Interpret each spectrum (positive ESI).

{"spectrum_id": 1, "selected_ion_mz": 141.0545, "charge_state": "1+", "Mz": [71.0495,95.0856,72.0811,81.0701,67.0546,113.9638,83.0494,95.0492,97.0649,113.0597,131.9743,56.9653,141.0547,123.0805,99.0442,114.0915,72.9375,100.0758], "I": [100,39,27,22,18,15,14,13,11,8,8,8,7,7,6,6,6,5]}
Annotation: Ion C7H9O3+, likely [M+H]+ of C7H8O3; structure open. Observed at 62 s.
Peak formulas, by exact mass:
141.0547 = C7H9O3+ precursor
113.0597 = C6H9O2+ (loss of CO)
99.0442 = C5H7O2+ (loss of C2H2O)
97.0649 = C6H9O+ (loss of CO2)
95.0492 = C6H7O+ (loss of CH2O2)
83.0494 = C5H7O+ (loss of C2H2O2)
71.0495 = C4H7O+ (loss of C3H2O2)
67.0546 = C5H7+ (loss of C2H2O3)

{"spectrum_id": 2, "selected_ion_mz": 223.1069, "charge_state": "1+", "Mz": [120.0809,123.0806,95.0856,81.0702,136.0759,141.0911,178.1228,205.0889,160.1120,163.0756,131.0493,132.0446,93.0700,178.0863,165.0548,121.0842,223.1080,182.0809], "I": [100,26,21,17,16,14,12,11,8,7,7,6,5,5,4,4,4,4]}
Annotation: Ion C11H15N2O3+, likely [M+H]+ of C11H14N2O3; structure open. Likely class: Carboxylic acids and derivatives. Observed at 52 s.
Peak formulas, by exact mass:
223.1080 = C11H15N2O3+ precursor
178.0863 = C10H12NO2+ (loss of CH3NO)
165.0548 = C9H9O3+ (loss of C2H6N2)
163.0756 = C10H11O2+ (loss of CH4N2O)
141.0911 = C8H13O2+ (loss of C3H2N2O)
136.0759 = C8H10NO+ (loss of C3H5NO2)
132.0446 = C8H6NO+ (loss of C3H9NO2)
131.0493 = C9H7O+ (loss of C2H8N2O2)
123.0806 = C8H11O+ (loss of C3H4N2O2)
120.0809 = C8H10N+ (loss of C3H5NO3)
95.0856 = C7H11+ (loss of C4H4N2O3)
93.0700 = C7H9+ (loss of C4H6N2O3)
81.0702 = C6H9+ (loss of C5H6N2O3)

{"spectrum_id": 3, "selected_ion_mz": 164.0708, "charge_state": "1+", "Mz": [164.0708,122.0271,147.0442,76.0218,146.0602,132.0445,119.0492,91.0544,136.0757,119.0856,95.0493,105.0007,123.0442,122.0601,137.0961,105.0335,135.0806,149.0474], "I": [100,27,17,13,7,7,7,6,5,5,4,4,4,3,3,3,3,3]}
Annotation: Ion formula C9H10NO2+; adduct and structure open. Observed at 61 s.
Peak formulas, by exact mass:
164.0708 = C9H10NO2+ precursor
147.0442 = C9H7O2+ (loss of NH3)
146.0602 = C9H8NO+ (loss of H2O)
136.0757 = C8H10NO+ (loss of CO)
132.0445 = C8H6NO+ (loss of CH4O)
123.0442 = C7H7O2+ (loss of C2H3N)
122.0601 = C7H8NO+ (loss of C2H2O)
119.0492 = C8H7O+ (loss of CH3NO)
105.0335 = C7H5O+ (loss of C2H5NO)
95.0493 = C6H7O+ (loss of C3H3NO)
91.0544 = C7H7+ (loss of C2H3NO2)

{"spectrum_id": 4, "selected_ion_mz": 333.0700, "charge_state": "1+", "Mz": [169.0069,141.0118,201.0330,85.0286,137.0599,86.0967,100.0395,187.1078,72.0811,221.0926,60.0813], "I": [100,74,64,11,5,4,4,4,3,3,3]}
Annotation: Fragments with one fitting formula: 85.0286 C4H5O2+. Candidate ion formulas, none certain: C16H14FN2O3S+, score 0.08. Observed at 56 s.

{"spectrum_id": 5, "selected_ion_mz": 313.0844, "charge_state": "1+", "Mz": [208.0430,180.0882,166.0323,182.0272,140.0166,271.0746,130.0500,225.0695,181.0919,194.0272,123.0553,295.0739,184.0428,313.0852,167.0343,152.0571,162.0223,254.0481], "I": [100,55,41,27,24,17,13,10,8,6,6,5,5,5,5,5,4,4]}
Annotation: [M+H]+ of C13H16N2O5S, probably Acetaminophen mercapturate, CC(=O)Nc1ccc(O)c(SCC(NC(C)=O)C(=O)O)c1. Likely class: Carboxylic acids and derivatives. Observed at 51 s.
Possible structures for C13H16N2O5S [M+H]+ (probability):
Acetaminophen mercapturate, CC(=O)Nc1ccc(O)c(SCC(NC(C)=O)C(=O)O)c1 73%
not listed 27%
Peak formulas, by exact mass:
313.0852 = C13H17N2O5S+ precursor
295.0739 = C13H15N2O4S+ (loss of H2O)
271.0746 = C11H15N2O4S+ (loss of C2H2O)
254.0481 = C11H12NO4S+ (loss of C2H5NO)
225.0695 = C10H13N2O2S+ (loss of C3H4O3)
208.0430 = C10H10NO2S+ (loss of C3H7NO3)
194.0272 = C9H8NO2S+ (loss of C4H9NO3)
184.0428 = C8H10NO2S+ (*Sc1cc(NC(C)=O)ccc1O)
182.0272 = C8H8NO2S+ (*Sc1cc(NC(C)=O)ccc1O)
166.0323 = C8H8NOS+ (loss of C5H9NO4)
162.0223 = C5H8NO3S+ (*SCC(NC(C)=O)C(=O)O)
140.0166 = C6H6NOS+ (loss of C7H11NO4)
130.0500 = C5H8NO3+ (*CC(NC(C)=O)C(=O)O)
123.0553 = C6H7N2O+ (loss of C7H10O4S)

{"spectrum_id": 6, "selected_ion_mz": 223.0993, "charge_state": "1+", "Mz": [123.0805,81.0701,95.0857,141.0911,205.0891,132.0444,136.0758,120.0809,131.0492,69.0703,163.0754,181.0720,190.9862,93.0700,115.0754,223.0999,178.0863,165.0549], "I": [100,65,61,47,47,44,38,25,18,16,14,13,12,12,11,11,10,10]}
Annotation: Precursor loses H2O to 205.0891. Fragments with one fitting formula: 120.0809 C8H10N+, 95.0857 C7H11+, 93.0700 C7H9+, 81.0701 C6H9+, 69.0703 C5H9+. Often a marker: 120.0809 (phenylalanine immonium); isomers are possible. Candidate ion formulas, none certain: C9H19O4S+, score 0.21. Observed at 58 s.

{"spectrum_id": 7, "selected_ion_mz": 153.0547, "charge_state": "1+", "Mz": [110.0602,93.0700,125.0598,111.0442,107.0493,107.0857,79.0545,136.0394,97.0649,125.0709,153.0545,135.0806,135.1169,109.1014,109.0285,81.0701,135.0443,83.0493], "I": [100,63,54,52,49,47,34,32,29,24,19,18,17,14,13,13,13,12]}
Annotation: Ion formula C8H9O3+; adduct and structure open. Observed at 61 s.
Peak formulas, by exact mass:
153.0545 = C8H9O3+ precursor
135.0443 = C8H7O2+ (loss of H2O)
125.0598 = C7H9O2+ (loss of CO)
111.0442 = C6H7O2+ (loss of C2H2O)
109.0285 = C6H5O2+ (loss of C2H4O)
107.0493 = C7H7O+ (loss of CH2O2)
97.0649 = C6H9O+ (loss of C2O2)
83.0493 = C5H7O+ (loss of C3H2O2)
81.0701 = C6H9+ (loss of C2O3)
79.0545 = C6H7+ (loss of C2H2O3)

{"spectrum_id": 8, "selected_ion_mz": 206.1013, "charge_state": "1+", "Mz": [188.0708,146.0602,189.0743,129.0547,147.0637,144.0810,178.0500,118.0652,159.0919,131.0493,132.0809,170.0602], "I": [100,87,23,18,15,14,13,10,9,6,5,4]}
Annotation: Tentative composition C8H16NO5+. This scan alone may not settle the call. Some main peaks are unassigned, so the spectrum may be mixed. Observed at 55 s.

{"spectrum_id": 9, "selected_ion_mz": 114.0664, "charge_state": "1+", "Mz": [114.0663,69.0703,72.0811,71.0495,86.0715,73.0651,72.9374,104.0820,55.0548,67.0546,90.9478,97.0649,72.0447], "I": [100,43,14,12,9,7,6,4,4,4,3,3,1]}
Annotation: Tentative composition C4H8N3O+. This spectrum alone may not be enough to confirm it. Observed at 57 s.

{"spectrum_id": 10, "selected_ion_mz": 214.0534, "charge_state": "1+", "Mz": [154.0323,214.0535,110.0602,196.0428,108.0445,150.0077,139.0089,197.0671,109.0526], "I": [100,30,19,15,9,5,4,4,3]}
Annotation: Tentatively N-(4-hydroxy-3-methylsulfinylphenyl)acetamide, CC(=O)Nc1ccc(O)c(S(C)=O)c1 (C9H11NO3S, [M+H]+). Observed at 54 s.
Possible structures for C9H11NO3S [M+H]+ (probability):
N-(4-hydroxy-3-methylsulfinylphenyl)acetamide, CC(=O)Nc1ccc(O)c(S(C)=O)c1 64%
not listed 36%
Peak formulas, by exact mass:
214.0535 = C9H12NO3S+ precursor
196.0428 = C9H10NO2S+ (loss of H2O)
154.0323 = C7H8NOS+ (loss of C2H4O2)
110.0602 = C6H8NO+ (loss of C3H4O2S)
108.0445 = C6H6NO+ (loss of C3H6O2S)

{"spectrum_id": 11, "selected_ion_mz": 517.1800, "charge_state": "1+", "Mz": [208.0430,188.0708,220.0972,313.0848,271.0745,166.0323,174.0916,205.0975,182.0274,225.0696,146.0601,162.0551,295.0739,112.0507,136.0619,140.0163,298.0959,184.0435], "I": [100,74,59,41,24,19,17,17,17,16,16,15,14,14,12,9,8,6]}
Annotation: Fragments with one fitting formula: 136.0619 C5H6N5+, 112.0507 C4H6N3O+. Observed at 61 s.

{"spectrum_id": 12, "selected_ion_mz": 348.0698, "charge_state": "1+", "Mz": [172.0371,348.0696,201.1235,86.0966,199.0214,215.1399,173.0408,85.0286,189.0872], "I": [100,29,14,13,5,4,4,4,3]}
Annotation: Ion C14H15NNaO8+, likely [M+Na]+ of C14H15NO8; structure open. Likely class: Organooxygen compounds. Observed at 54 s.
Possible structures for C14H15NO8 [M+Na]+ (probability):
Dihyroxy-1H-indole glucuronide I, O=C(O)C1OC(Oc2cc3[nH]ccc3cc2O)C(O)C(O)C1O 8%
O=C1Nc2ccccc2C1OC1OC(C(=O)O)C(O)C(O)C1O (in silico) 5%
not listed 87%
Peak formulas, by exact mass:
348.0696 = C14H15NNaO8+ precursor
199.0214 = C6H8NaO6+ (loss of C8H7NO2)
172.0371 = C8H7NNaO2+ (loss of C6H8O6)

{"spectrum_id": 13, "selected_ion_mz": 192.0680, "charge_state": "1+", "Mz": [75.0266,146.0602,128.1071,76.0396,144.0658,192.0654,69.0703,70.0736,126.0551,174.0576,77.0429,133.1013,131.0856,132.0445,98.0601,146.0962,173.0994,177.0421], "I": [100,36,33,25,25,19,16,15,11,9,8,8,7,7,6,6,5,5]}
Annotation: Tentative composition C7H14NO3S+. This scan alone may not settle the call. Observed at 56 s.
Possible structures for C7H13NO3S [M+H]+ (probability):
N-acetyl-dl-methionine, CSCCC(NC(C)=O)C(=O)O 49%
not listed 51%
Peak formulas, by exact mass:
144.0658 = C6H10NO3+ (loss of CH4S)
128.1071 = C7H14NO+ (loss of O2S)
126.0551 = C6H8NO2+ (loss of CH6OS)
98.0601 = C5H8NO+ (loss of C2H6O2S)
76.0396 = C2H6NO2+ (loss of C5H8OS)
75.0266 = C3H7S+ (loss of C4H7NO3)
69.0703 = C5H9+ (loss of C2H5NO3S)

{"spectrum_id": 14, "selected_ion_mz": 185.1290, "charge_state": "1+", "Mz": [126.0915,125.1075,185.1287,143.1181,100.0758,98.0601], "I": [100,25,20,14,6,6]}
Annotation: Ion C9H17N2O2+, likely [M+H]+ of C9H16N2O2; structure open. Observed at 56 s.
Possible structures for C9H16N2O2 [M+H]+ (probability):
N-[3-(2-oxopyrrolidin-1-yl)propyl]acetamide, CC(=O)NCCCN1CCCC1=O 26%
not listed 74%
Peak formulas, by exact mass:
185.1287 = C9H17N2O2+ precursor
143.1181 = C7H15N2O+ (loss of C2H2O)
126.0915 = C7H12NO+ (loss of C2H5NO)
125.1075 = C7H13N2+ (loss of C2H4O2)
100.0758 = C5H10NO+ (loss of C4H7NO)
98.0601 = C5H8NO+ (loss of C4H9NO)

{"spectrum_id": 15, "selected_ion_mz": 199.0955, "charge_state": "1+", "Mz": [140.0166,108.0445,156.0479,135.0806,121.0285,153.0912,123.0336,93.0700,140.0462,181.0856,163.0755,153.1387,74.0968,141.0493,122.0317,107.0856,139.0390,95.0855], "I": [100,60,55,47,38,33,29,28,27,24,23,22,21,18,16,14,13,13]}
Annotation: Ion formula C10H15O4+; adduct and structure open. This scan alone may not settle the call. Observed at 52 s.

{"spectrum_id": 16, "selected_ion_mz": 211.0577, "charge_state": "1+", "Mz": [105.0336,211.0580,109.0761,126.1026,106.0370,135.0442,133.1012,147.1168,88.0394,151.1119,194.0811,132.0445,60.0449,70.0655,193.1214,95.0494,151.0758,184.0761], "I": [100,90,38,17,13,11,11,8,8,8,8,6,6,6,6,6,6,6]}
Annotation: Tentative composition C8H12NaO5+. Observed at 58 s.
Peak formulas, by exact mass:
211.0580 = C8H12NaO5+ precursor
135.0442 = C8H7O2+ (loss of H5NaO3)
105.0336 = C7H5O+ (loss of CH7NaO4)
95.0494 = C6H7O+ (loss of C2H5NaO4)

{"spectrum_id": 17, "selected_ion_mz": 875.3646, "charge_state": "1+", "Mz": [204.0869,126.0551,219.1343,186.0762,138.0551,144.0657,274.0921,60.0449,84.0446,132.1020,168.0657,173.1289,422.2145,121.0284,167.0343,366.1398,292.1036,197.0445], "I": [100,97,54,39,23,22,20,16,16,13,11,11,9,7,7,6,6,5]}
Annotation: Tentative composition C34H59N4O22+. Observed at 56 s.
Peak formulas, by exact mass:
422.2145 = C17H32N3O9+
366.1398 = C14H24NO10+
292.1036 = C11H18NO8+
274.0921 = C11H16NO7+
219.1343 = C9H19N2O4+
204.0869 = C8H14NO5+
197.0445 = C9H9O5+
186.0762 = C8H12NO4+
173.1289 = C8H17N2O2+
168.0657 = C8H10NO3+
167.0343 = C8H7O4+
144.0657 = C6H10NO3+
138.0551 = C7H8NO2+
132.1020 = C6H14NO2+
126.0551 = C6H8NO2+
121.0284 = C7H5O2+
84.0446 = C4H6NO+
60.0449 = C2H6NO+

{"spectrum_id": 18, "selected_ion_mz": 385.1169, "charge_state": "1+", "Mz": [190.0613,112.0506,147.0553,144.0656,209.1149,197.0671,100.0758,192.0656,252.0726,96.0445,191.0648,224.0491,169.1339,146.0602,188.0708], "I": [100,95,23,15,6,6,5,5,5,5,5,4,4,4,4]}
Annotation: Fragments with one fitting formula: 144.0656 C6H10NO3+, 112.0506 C4H6N3O+, 100.0758 C5H10NO+. Observed at 59 s.

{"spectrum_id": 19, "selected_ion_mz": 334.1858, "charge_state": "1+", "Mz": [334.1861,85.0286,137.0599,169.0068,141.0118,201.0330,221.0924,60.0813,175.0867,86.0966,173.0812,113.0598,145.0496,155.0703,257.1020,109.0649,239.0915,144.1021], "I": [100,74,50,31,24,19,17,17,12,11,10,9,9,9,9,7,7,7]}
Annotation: Probably CAR 8:1;O3, C15H27NO7, as [M+H]+. Observed at 60 s.
Peak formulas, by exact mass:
334.1861 = C15H28NO7+ precursor
257.1020 = C12H17O6+ (loss of C3H11NO)
239.0915 = C12H15O5+ (loss of C3H13NO2)
173.0812 = C8H13O4+ (loss of C7H15NO3)
155.0703 = C8H11O3+ (loss of C7H17NO4)
145.0496 = C6H9O4+ (loss of C9H19NO3)
144.1021 = C7H14NO2+ (loss of C8H14O5)
137.0599 = C8H9O2+ (loss of C7H19NO5)
113.0598 = C6H9O2+
109.0649 = C7H9O+
86.0966 = C5H12N+
85.0286 = C4H5O2+
60.0813 = C3H10N+

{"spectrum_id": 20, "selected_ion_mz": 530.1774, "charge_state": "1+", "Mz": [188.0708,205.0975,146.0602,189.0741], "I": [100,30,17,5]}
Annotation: Candidate ion formulas, none certain: C25H28N3O10+, score 0.08. Observed at 59 s.

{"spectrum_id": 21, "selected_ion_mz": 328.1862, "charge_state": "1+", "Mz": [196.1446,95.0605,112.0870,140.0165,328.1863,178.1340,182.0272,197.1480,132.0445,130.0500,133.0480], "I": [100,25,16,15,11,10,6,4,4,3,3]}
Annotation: Ion C15H26N3O5+, likely [M+H]+ of C15H25N3O5; structure open. Observed at 53 s.
Peak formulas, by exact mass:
328.1863 = C15H26N3O5+ precursor
196.1446 = C10H18N3O+ (loss of C5H8O4)
178.1340 = C10H16N3+ (loss of C5H10O5)
112.0870 = C5H10N3+
95.0605 = C5H7N2+

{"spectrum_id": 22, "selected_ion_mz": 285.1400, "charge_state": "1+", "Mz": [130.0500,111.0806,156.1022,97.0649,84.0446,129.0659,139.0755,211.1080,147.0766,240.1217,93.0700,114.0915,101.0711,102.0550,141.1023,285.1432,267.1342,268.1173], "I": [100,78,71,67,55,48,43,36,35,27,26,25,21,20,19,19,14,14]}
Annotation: Fragments with one fitting formula: 156.1022 C8H14NO2+, 147.0766 C5H11N2O3+, 129.0659 C5H9N2O2+, 114.0915 C6H12NO+, 102.0550 C4H8NO2+, 101.0711 C4H9N2O+, 93.0700 C7H9+, 84.0446 C4H6NO+. Often a marker: 84.0446 (glutamate or glutamine fragment); isomers are possible. Observed at 59 s.

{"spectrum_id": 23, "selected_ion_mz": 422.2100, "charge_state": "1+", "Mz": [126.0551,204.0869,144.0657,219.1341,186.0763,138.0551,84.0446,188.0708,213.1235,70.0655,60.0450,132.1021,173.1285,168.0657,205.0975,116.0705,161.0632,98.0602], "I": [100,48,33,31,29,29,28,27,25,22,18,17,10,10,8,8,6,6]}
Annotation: Fragments with one fitting formula: 144.0657 C6H10NO3+, 138.0551 C7H8NO2+, 132.1021 C6H14NO2+, 116.0705 C5H10NO2+, 98.0602 C5H8NO+, 84.0446 C4H6NO+, 70.0655 C4H8N+, 60.0450 C2H6NO+. Often a marker: 84.0446 (glutamate or glutamine fragment), 70.0655 (proline immonium); isomers are possible. Observed at 60 s.

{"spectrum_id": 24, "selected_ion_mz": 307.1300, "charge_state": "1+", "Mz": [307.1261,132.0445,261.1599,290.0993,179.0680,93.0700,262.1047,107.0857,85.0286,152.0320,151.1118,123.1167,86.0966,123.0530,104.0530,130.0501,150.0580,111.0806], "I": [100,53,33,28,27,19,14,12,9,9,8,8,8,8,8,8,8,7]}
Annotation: Fragments with one fitting formula: 130.0501 C5H8NO3+, 123.1167 C9H15+, 111.0806 C7H11O+, 107.0857 C8H11+, 93.0700 C7H9+, 86.0966 C5H12N+, 85.0286 C4H5O2+. Often a marker: 86.0966 (leucine or isoleucine immonium); isomers are possible. Observed at 63 s.

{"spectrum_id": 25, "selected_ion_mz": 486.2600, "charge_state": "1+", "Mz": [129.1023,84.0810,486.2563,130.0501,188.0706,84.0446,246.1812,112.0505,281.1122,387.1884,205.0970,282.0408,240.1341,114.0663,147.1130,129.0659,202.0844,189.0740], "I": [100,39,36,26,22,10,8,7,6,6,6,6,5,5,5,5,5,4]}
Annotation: Candidate ion formulas, none certain: C26H36N3O6+, score 0.53. The first would be C26H35N3O6 as [M+H]+. Under C26H36N3O6+: main product ions: 281.1122 C13H17N2O5+, 246.1812 C11H24N3O3+, 240.1341 C11H18N3O3+, 205.0970 C11H13N2O2+, 188.0706 C11H10NO2+, 147.1130 C6H15N2O2+, 130.0501 C5H8NO3+, 129.1023 C6H13N2O+, 129.0659 C5H9N2O2+, 114.0663 C4H8N3O+, 112.0505 C4H6N3O+, 84.0810 C5H10N+, 84.0446 C4H6NO+. Observed at 60 s.

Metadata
Species: Homo sapiens
Instrument: Q Exactive
Sample: method: C18 positive ESI, Q Exactive; clinical group: healthy; material: urine; extract: methanol
Dataset: Amerindians UrbanizationGradient
Keywords: feces, urine, skin, urban
MassIVE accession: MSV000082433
